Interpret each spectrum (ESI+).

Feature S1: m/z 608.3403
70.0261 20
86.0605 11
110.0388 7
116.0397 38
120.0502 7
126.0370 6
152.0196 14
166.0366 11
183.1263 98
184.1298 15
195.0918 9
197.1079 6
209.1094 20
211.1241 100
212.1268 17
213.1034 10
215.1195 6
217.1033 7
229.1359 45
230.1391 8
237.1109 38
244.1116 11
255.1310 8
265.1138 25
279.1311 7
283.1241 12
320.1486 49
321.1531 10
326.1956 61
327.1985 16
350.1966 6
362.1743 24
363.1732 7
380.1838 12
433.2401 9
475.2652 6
Low-mass fragments fit 86.0605 C4H8NO+. Observed at 3.1 min.

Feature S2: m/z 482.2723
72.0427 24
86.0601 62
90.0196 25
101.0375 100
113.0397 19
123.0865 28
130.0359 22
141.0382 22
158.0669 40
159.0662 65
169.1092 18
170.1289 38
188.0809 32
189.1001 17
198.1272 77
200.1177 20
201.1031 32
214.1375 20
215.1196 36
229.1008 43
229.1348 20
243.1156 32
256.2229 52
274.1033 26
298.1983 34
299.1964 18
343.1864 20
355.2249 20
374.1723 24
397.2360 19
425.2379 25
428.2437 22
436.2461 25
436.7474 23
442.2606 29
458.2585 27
Low-mass fragments fit 170.1289 C8H16N3O+, 159.0662 C8H7N4+, 86.0601 C4H8NO+. Observed at 3.6 min.

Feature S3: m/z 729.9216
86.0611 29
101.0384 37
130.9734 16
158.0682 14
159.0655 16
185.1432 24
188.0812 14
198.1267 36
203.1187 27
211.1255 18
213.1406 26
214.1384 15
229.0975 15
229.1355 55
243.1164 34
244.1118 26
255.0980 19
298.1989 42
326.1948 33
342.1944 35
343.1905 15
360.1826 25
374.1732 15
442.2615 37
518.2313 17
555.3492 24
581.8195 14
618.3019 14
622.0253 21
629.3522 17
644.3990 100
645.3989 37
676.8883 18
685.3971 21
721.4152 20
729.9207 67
Low-mass fragments fit 159.0655 C7H11O4+, 101.0384 C8H5+. Observed at 3.7 min.

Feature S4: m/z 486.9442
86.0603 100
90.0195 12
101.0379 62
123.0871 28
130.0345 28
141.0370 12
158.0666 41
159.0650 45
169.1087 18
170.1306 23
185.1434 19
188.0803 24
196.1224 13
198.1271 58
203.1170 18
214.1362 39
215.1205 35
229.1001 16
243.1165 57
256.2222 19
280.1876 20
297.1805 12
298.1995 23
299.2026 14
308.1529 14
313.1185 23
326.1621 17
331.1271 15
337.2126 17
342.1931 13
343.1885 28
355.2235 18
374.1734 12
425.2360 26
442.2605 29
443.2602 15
Low-mass fragments fit 169.1087 C7H13N4O+, 159.0650 C7H11O4+, 86.0603 C4H8NO+. Observed at 3.8 min.

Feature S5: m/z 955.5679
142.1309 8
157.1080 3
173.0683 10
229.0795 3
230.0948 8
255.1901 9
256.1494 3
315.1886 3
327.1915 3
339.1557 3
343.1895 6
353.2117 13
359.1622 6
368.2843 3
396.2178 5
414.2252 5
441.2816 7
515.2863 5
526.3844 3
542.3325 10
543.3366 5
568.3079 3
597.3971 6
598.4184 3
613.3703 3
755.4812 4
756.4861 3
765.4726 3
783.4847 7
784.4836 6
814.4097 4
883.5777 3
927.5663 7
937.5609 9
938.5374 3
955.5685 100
Mass differences fit NH3 to 938.5374. Low-mass fragments fit 157.1080 C6H13N4O+. Observed at 4.1 min.

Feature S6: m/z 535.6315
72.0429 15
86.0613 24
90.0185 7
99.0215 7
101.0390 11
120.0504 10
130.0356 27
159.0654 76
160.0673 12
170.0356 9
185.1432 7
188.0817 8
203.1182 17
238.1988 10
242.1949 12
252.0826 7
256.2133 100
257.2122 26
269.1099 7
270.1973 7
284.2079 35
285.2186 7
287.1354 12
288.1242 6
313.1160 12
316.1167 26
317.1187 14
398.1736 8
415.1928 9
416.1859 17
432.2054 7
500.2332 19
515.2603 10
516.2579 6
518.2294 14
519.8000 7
Low-mass fragments fit 159.0654 C7H11O4+, 101.0390 C8H5+. Observed at 4.2 min.

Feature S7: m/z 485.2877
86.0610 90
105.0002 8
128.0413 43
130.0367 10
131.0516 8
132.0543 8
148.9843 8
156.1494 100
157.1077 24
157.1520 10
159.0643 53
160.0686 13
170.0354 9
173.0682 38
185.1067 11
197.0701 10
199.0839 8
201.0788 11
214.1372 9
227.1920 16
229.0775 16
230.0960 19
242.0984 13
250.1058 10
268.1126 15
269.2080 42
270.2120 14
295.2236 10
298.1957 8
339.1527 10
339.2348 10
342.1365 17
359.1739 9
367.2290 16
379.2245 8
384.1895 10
Low-mass fragments fit 156.1494 C8H18N3+. Observed at 4.3 min.

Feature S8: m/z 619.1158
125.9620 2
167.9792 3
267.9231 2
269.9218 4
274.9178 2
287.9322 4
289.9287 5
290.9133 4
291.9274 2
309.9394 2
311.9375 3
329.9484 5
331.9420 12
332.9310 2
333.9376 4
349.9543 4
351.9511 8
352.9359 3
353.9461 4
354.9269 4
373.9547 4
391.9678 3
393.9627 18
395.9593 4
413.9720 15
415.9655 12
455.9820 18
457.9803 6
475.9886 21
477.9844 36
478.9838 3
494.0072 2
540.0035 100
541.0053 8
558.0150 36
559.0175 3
Reads as inorganic or metal-containing ion. Observed at 6.1 min.

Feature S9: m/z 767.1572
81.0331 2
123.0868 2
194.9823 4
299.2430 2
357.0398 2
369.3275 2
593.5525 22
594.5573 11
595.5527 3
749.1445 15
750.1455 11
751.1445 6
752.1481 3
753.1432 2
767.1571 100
Mass differences fit H2O to 749.1445. Low-mass fragments fit 81.0331 C5H5O+. Observed at 6.7 min.

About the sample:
Study organism: Skin microbe isolates
Mass spectrometer: impact HD
Material: culture extract of skin isolate
Medium: TSB
Setting: human skin isolate
Extract: SPE HLB, 100% MeOH elution
Data set: Human Skin Microbiome Isolates
Tags: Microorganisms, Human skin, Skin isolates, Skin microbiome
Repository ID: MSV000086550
